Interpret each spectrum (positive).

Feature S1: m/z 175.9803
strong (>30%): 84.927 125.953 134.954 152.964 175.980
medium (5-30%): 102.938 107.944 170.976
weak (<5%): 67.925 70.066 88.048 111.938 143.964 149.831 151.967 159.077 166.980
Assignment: Likely inorganic or metal-containing ion. tR 347 s.

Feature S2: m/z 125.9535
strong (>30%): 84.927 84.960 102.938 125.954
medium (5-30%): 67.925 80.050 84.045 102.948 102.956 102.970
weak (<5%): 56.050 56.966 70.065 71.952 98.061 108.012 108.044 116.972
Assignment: Likely inorganic or metal-containing ion. tR 347 s.

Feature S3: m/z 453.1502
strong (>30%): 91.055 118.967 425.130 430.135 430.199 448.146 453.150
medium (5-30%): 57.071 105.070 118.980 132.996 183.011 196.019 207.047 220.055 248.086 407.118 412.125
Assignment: Low-mass fragments fit 105.070 C8H9+, 91.055 C7H7+, 57.071 C4H9+. No formula scored well. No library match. tR 347 s.

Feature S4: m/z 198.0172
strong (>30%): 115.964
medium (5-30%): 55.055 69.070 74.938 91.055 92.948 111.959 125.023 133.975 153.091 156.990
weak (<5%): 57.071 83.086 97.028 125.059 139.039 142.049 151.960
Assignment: No formula scored well. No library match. tR 348 s.

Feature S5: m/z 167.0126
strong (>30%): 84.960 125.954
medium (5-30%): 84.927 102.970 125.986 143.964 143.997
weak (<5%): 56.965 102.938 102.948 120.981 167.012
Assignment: Likely inorganic or metal-containing ion. tR 349 s.

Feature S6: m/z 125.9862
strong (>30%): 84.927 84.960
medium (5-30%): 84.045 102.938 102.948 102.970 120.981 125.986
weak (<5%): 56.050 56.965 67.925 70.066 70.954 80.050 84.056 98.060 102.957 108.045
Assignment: Probably not a sample metabolite as such: calcium adduct ion, CaC3H4NO2+. tR 349 s.

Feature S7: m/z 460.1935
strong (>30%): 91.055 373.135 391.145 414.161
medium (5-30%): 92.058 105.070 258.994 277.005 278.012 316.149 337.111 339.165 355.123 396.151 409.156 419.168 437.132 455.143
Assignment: Low-mass fragments fit 105.070 C8H9+, 91.055 C7H7+. No formula scored well. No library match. tR 350 s.

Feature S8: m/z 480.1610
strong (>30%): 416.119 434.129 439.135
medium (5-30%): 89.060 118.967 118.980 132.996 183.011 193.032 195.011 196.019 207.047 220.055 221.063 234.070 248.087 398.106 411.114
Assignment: Low-mass fragments fit 89.060 C4H9O2+. No formula scored well. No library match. tR 350 s.

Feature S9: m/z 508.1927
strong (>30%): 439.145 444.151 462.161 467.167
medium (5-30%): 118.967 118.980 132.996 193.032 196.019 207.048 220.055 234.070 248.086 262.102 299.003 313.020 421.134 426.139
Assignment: Probably not a sample metabolite as such: iron adduct ion, FeC17H39N3O9Na+. tR 350 s.

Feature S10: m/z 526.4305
strong (>30%): 89.060 91.055 [C7H7+] 133.086 327.200 [C14H31O8+ (loss of C13H29N)]
medium (5-30%): 57.071 [C4H9+] 67.055 [C5H7+] 71.086 [C5H11+] 88.040 98.984 105.070 [C8H9+] 119.086 [C9H11+] 177.112 341.304 364.197 385.273 462.163 480.178 485.179
Assignment: Ion formula probably C27H60NO8+. tR 351 s.

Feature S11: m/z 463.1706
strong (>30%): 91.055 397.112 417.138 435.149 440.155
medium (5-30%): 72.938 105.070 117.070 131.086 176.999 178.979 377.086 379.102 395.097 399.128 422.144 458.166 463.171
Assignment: Low-mass fragments fit 131.086 C10H11+, 117.070 C9H9+, 105.070 C8H9+, 91.055 C7H7+. No formula scored well. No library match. tR 351 s.

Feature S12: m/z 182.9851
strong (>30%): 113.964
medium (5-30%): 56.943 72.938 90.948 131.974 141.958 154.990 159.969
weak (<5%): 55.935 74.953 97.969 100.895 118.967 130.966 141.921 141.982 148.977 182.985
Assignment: Likely inorganic or metal-containing ion. tR 352 s.

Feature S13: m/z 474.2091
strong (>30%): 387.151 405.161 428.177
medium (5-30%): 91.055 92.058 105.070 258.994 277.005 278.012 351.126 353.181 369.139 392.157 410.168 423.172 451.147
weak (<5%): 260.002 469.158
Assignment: Low-mass fragments fit 105.070 C8H9+, 91.055 C7H7+. No formula scored well. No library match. tR 352 s.

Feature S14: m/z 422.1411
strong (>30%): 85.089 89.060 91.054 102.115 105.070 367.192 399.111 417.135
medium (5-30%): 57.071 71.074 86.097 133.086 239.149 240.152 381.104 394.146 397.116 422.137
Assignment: Low-mass fragments fit 105.070 C8H9+, 91.054 C7H7+, 89.060 C4H9O2+, 86.097 C5H12N+, 57.071 C4H9+. No formula scored well. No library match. tR 352 s.

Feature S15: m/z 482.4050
strong (>30%): 89.060 133.086 283.174 [C12H27O7+ (loss of C13H29N)]
medium (5-30%): 57.071 [C4H9+] 177.112 239.148 341.304 418.115 436.125 441.137 459.169
weak (<5%): 71.086 87.044 105.070 118.968 120.965 130.086 195.122 [C8H19O5+]
Assignment: Ion C25H56NO7+, likely [M+NH4]+ of C25H52O7; structure open. tR 352 s.
Ranked candidates for C25H52O7 [M+NH4]+: CCCCCCCCCCCCCOCCOCCOCCOCCOCCOCCO (0.28); CCCCCCCCCCCC(C)OCCOCCOCCOCCOCCOCCO (in silico) (0.06); other (0.66)

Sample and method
MS platform: q-exactive plus
Study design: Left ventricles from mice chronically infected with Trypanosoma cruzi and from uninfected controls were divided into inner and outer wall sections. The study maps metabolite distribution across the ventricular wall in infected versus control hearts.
Run type: pooled QC
Study: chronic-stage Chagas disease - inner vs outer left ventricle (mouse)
Keywords: Chagas disease, chronic-stage, mouse model, chemical cartography, left ventricle, spatial mapping
